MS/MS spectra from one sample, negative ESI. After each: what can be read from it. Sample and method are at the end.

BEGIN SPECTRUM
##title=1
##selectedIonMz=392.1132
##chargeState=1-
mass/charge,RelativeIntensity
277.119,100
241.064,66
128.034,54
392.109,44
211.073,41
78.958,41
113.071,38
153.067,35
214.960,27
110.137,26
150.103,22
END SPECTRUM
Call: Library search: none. Formula candidates: C14H24N3O6P2- (score 0.09, explains 92%). RT = 5.2 min CE 40.

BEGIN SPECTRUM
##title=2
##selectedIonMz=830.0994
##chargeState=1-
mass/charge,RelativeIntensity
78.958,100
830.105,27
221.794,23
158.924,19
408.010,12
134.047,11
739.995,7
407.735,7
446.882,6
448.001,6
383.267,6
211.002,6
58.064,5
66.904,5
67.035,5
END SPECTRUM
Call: [M+Na-2H]- of C23H38N7O17P3S; best candidate, uncertain: Acetyl-CoA, CC(=O)SCCNC(=O)CCNC(=O)C(O)C(C)(C)COP(=O)(O)OP(=O)(O)OCC1OC(n2cnc3c(N)ncnc32)C(O)C1OP(=O)(O)O. Likely class: Fatty Acyls. Another ion of the same compound would help confirm this. (p = 0.58). RT = 5.2 min CE 40.
Fragment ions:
  78.958 O3P-
  830.105 C23H36N7NaO17P3S- precursor

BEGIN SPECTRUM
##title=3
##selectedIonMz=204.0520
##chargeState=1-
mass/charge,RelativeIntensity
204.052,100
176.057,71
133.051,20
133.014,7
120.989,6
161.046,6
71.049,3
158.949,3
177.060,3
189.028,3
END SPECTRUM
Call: Likely formula C8H7N5O2 ([M-H]-, ion C8H6N5O2-). (p = 0.74). RT = 5.2 min CE 40.
Fragment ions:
  133.051 C6H5N4- (C2HNO2 lost)
  161.046 C7H5N4O- (HNCO lost)
  176.057 C7H6N5O- (CO lost)
  204.052 C8H6N5O2- precursor

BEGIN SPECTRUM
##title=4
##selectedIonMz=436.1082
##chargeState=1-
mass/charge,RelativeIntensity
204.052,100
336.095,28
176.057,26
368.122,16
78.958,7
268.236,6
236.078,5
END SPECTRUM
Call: Likely formula C14H19N5O7 ([M-H+HCOONa]-, ion C15H19N5NaO9-). Likely class: Purine nucleosides. Another ion of the same compound would help confirm this. (p = 0.90). RT = 5.2 min CE 40.
Fragment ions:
  336.095 C13H14N5O6- (C2H5NaO3 lost)
  368.122 C14H18N5O7- (CHNaO2 lost)

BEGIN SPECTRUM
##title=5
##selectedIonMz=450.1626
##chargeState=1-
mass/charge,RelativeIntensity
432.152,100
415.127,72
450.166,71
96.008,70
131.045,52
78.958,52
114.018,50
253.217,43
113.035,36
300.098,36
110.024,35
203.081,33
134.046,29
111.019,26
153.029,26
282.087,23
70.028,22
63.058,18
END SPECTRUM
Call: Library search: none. Formula: undetermined. Losses from the precursor: H2O to 432.152. RT = 5.2 min CE 40.

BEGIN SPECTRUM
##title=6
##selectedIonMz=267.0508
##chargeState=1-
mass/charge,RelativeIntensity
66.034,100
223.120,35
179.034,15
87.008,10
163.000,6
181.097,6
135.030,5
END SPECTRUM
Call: Ion formula probably C12H11O7-. Another ion of the same compound would help confirm this. The spectrum may be mixed. RT = 5.2 min CE 40.

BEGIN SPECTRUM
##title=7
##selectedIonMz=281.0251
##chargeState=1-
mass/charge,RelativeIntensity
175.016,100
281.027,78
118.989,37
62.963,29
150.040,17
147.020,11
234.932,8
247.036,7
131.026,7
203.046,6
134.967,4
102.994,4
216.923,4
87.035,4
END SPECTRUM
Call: Ion formula probably C9H14O6PS-. (p = 0.55). RT = 5.2 min CE 40.
Fragment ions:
  118.989 C3H4O3P- (C6H10O3S lost)
  147.020 C5H8O3P- (C4H6O3S lost)
  175.016 C6H8O4P- (C3H6O2S lost)
  203.046 C8H12O4P- (CH2O2S lost)
  247.036 C9H12O6P- (H2S lost)
  281.027 C9H14O6PS- precursor

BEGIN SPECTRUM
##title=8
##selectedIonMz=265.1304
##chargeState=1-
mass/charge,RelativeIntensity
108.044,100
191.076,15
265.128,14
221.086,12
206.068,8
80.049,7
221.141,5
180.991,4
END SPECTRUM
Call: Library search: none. Formula candidates: C12H17N4O3- (score 0.39, explains 50%). The spectrum may be mixed. RT = 5.2 min CE 40.

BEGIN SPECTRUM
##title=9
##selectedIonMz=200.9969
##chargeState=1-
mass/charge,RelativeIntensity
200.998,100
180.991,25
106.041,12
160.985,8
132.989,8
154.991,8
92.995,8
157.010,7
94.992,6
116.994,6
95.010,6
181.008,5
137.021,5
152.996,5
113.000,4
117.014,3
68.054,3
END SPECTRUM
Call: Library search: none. Formula: undetermined. Losses from the precursor: HF to 180.991, CH2O2 to 154.991. The spectrum may be mixed. RT = 5.2 min CE 40.

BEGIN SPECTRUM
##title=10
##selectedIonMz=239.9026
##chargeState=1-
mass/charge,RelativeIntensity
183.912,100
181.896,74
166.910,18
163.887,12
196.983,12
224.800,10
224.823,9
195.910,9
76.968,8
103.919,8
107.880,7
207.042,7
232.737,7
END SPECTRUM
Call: Likely iron adduct ion: FeC3H4O7S-. (p = 0.58). RT = 5.2 min CE 40.

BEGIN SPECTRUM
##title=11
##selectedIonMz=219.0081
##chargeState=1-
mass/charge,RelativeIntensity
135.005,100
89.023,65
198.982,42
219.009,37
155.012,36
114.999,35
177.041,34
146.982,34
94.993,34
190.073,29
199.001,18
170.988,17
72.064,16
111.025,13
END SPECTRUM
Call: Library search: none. Formula candidates: C6H7N2O5S- (score 0.22, explains 48%). The spectrum may be mixed. RT = 5.2 min CE 40.

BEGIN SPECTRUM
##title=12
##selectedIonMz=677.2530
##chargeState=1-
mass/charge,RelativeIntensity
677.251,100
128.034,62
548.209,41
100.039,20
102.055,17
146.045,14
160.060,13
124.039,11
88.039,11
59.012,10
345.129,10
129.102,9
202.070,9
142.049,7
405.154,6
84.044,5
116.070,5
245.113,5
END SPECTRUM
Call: Ion formula probably C27H41N4O16-. (p = 0.88). RT = 5.2 min CE 40.
Fragment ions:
  100.039 C4H6NO2-
  102.055 C4H8NO2-
  124.039 C6H6NO2-
  128.034 C5H6NO3-
  129.102 C6H13N2O-
  146.045 C5H8NO4-
  160.060 C6H10NO4-
  202.070 C8H12NO5-
  245.113 C10H17N2O5-
  405.154 C21H25O8-
  548.209 C22H34N3O13- (C5H7NO3 lost)
  677.251 C27H41N4O16- precursor

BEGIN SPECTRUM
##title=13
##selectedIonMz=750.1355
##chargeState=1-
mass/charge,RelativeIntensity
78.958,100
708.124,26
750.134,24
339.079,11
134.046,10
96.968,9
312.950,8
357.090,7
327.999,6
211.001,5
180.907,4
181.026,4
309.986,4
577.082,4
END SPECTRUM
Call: Tentatively 3'-dephospho-acetyl-coenzyme A, CC(=O)SCCNC(=O)CCNC(=O)C(O)C(C)(C)COP(=O)(O)OP(=O)(O)OCC1OC(n2cnc3c(N)ncnc32)C(O)C1O or a related isomer (C23H37N7O14P2S, [M+Na-2H]-). Another ion of the same compound would help confirm this. (p = 0.51). RT = 5.2 min CE 40.
Fragment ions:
  78.958 O3P-
  96.968 H2O4P-
  750.134 C23H35N7NaO14P2S- precursor

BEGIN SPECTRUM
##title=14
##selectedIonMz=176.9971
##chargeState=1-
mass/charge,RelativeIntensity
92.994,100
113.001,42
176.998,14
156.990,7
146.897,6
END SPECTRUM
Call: Ion formula C4H2F5O2-; adduct and structure open. This scan alone may not settle the call. (p = 0.93). RT = 5.2 min CE 40.
Fragment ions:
  92.994 C3F3- (CH2F2O2 lost)
  113.001 C3HF4- (CHFO2 lost)
  156.990 C4HF4O2- (HF lost)
  176.998 C4H2F5O2- precursor

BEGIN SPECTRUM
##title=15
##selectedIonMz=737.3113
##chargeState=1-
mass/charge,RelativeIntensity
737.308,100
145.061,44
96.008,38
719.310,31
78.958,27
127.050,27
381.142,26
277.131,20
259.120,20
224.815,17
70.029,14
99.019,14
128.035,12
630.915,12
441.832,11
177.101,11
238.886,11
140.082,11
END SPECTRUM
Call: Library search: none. Formula: undetermined. RT = 5.2 min CE 40.

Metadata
Source: Edwardsiella tarda
MS platform: Agilent 6470A
Preparation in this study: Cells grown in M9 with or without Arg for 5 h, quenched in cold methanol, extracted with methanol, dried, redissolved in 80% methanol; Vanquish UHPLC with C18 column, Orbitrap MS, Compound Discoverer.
Run details: time: 5 h; strain: ATCC 15947; treatment: exogenous L-arginine; material: Bacterial cells; medium: M9 minimal medium
Study: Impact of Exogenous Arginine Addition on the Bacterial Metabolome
